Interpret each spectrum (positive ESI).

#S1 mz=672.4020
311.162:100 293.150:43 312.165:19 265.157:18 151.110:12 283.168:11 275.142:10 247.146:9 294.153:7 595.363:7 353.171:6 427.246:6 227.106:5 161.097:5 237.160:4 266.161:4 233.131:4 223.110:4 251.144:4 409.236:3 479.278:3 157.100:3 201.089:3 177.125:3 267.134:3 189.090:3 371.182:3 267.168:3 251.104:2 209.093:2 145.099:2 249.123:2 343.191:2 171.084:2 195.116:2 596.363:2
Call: Tentative formulas, best first: C38H59NO7P+, score 0.10. RT = 11.8 min

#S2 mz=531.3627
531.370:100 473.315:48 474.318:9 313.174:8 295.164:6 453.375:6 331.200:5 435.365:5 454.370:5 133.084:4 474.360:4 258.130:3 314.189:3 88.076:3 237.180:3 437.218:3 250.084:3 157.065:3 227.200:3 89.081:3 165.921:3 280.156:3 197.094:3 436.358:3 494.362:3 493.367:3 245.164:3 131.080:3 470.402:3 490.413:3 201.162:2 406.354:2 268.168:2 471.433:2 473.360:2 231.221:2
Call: Fragments with one fitting formula: 88.076 C4H10NO+. Tentative formulas, best first: C27H51N2O8+, score 0.18. RT = 13.5 min

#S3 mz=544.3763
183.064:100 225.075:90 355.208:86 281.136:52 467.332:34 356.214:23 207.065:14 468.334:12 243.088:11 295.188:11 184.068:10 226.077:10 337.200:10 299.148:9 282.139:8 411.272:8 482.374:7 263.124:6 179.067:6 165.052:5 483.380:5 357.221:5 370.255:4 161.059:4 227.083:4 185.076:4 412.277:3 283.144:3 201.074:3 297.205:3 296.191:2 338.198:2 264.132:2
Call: Best ion formula, uncertain: C29H54NO8+. Confidence 0.57. RT = 12.2 min.
Fragment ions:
  m/z 467.332 C27H47O6+ (loss of C2H7NO2)
  m/z 411.272 C23H39O6+
  m/z 370.255 C20H36NO5+
  m/z 355.208 C19H31O6+
  m/z 299.148 C15H23O6+
  m/z 295.188 C17H27O4+
  m/z 281.136 C15H21O5+
  m/z 225.075 C11H13O5+
  m/z 207.065 C11H11O4+
  m/z 183.064 C9H11O4+
  m/z 161.059 C10H9O2+

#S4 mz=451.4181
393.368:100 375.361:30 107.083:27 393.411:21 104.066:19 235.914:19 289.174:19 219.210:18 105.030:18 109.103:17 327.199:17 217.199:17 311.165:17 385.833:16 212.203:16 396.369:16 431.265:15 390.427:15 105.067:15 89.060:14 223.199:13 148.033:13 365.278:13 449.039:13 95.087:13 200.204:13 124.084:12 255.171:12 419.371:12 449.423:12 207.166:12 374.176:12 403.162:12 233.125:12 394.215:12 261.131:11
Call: Fragments with one fitting formula: 109.103 C8H13+, 95.087 C7H11+, 89.060 C4H9O2+. Tentative formulas, best first: C29H55O3+, score 0.12. RT = 15.3 min

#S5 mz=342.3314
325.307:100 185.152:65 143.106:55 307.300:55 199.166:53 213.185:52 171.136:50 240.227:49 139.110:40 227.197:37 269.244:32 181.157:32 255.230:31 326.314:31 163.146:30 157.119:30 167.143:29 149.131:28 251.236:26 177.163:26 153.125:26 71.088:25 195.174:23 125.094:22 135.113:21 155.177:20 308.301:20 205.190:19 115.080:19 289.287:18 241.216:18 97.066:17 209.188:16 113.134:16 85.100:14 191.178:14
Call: Mass differences fit NH3 to 325.307. Fragments with one fitting formula: 113.134 C8H17+, 85.100 C6H13+. RT = 13.0 min

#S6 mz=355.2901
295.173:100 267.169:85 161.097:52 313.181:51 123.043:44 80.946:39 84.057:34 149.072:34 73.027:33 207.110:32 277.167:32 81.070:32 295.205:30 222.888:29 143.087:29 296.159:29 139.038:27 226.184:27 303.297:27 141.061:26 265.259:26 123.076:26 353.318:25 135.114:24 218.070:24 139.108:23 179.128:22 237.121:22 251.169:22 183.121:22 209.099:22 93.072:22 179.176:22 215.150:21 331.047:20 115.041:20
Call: Fragments with one fitting formula: 93.072 C7H9+, 73.027 C3H5O2+. RT = 12.5 min

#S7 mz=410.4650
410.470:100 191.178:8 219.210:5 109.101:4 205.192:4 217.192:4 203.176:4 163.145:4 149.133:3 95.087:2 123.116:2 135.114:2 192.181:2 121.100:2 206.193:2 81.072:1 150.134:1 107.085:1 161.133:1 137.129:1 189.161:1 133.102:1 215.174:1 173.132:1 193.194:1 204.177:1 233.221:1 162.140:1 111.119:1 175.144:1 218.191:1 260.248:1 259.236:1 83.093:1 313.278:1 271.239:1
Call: Fragments with one fitting formula: 149.133 C11H17+, 95.087 C7H11+, 81.072 C6H9+. RT = 13.9 min

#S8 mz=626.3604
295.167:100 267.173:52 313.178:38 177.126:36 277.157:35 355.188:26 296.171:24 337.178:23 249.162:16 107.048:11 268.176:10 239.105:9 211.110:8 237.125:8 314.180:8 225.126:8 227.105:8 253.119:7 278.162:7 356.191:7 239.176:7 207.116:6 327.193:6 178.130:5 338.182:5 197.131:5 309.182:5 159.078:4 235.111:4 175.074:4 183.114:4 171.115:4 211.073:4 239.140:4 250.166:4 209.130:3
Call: C36H52NO8+; most likely C36H48O8 as [M+NH4]+. No structure assigned. Confidence 0.86. RT = 11.9 min.
Fragment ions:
  m/z 355.188 C22H27O4+
  m/z 337.178 C22H25O3+
  m/z 327.193 C21H27O3+
  m/z 313.178 C20H25O3+
  m/z 309.182 C21H25O2+
  m/z 295.167 C20H23O2+
  m/z 277.157 C20H21O+
  m/z 267.173 C19H23O+
  m/z 253.119 C17H17O2+
  m/z 249.162 C19H21+
  m/z 239.176 C18H23+
  m/z 239.105 C16H15O2+
  m/z 237.125 C17H17O+
  m/z 235.111 C17H15O+
  m/z 227.105 C15H15O2+
  m/z 225.126 C16H17O+
  m/z 211.110 C15H15O+
  m/z 211.073 C14H11O2+
  m/z 207.116 C16H15+
  m/z 197.131 C15H17+
  m/z 177.126 C12H17O+
  m/z 175.074 C11H11O2+
  m/z 171.115 C13H15+
  m/z 159.078 C11H11O+
  m/z 107.048 C7H7O+

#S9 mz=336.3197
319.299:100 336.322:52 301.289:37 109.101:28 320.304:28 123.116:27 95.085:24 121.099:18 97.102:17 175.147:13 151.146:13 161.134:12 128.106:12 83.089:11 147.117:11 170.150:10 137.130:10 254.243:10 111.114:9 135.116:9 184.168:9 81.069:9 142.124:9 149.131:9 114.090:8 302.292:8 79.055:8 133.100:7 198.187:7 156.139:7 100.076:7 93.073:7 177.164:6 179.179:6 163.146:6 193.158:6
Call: Fragments with one fitting formula: 97.102 C7H13+, 79.055 C6H7+. RT = 11.2 min

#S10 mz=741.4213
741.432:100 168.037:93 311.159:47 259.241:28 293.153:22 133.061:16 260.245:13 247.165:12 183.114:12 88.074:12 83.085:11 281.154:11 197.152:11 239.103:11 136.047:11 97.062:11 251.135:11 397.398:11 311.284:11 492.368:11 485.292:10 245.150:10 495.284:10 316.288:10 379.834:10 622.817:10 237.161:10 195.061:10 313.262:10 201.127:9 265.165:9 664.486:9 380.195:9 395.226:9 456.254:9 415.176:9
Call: Fragments with one fitting formula: 88.074 C4H10NO+, 83.085 C6H11+. RT = 11.9 min

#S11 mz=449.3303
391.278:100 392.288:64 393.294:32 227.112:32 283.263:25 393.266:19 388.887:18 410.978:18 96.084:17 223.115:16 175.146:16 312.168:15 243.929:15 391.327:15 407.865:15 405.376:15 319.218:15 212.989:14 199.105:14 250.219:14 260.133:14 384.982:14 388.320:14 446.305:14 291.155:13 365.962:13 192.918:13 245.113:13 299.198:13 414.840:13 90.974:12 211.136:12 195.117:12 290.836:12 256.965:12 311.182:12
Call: Mass differences fit C4H8 to 393.266. RT = 13.2 min

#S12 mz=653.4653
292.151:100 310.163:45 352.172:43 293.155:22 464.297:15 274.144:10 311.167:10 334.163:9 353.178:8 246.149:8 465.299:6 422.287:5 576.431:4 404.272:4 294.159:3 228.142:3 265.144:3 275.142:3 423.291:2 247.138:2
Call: C36H65N2O8+; most likely C36H61NO8 as [M+NH4]+. No structure assigned. Confidence 0.72. RT = 13.8 min.
Fragment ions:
  m/z 464.297 C26H42NO6+
  m/z 334.163 C18H24NO5+
  m/z 310.163 C16H24NO5+
  m/z 274.144 C16H20NO3+
  m/z 246.149 C15H20NO2+

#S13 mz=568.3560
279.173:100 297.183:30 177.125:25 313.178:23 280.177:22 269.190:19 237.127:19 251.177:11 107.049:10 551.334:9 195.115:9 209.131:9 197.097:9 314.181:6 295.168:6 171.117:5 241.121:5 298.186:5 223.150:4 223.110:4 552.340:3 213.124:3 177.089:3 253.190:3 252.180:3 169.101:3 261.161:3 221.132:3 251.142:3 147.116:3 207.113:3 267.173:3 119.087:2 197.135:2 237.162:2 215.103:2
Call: Tentative formulas, best first: C27H55NO9P+, score 0.08. RT = 11.3 min

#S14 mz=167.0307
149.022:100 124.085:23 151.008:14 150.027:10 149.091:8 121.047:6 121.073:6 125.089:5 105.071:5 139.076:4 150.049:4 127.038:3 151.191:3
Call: Tentative formulas, best first: C6H8NaO4+, score 0.15. RT = 13.4 min

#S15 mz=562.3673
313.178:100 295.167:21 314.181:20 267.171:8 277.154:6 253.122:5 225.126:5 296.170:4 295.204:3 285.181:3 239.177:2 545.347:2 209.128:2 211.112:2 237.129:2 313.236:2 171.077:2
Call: C32H52NO7+; most likely C32H48O7 as [M+NH4]+. No structure assigned. This scan alone may not settle the call. Confidence 0.79. RT = 11.1 min.
Fragment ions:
  m/z 313.178 C20H25O3+
  m/z 295.167 C20H23O2+
  m/z 267.171 C19H23O+
  m/z 253.122 C17H17O2+
  m/z 225.126 C16H17O+

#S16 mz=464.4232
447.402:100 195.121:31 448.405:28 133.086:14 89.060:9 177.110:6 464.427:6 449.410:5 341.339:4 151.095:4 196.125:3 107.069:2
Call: Best ion formula, uncertain: C33H54N+. This ion alone may not settle the call. Confidence 0.53. RT = 13.7 min.
Fragment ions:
  m/z 464.427 C33H54N+ (precursor)
  m/z 447.402 C33H51+ (loss of NH3)

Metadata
Organism: Euphorbia lathyris
Acquired on: Maxis II q-TOF
Preparation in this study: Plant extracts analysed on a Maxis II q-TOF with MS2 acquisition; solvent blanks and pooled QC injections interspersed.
Material: stem
Dataset: Various plant parts
Tags: Euphorbia, LC-MS
Repository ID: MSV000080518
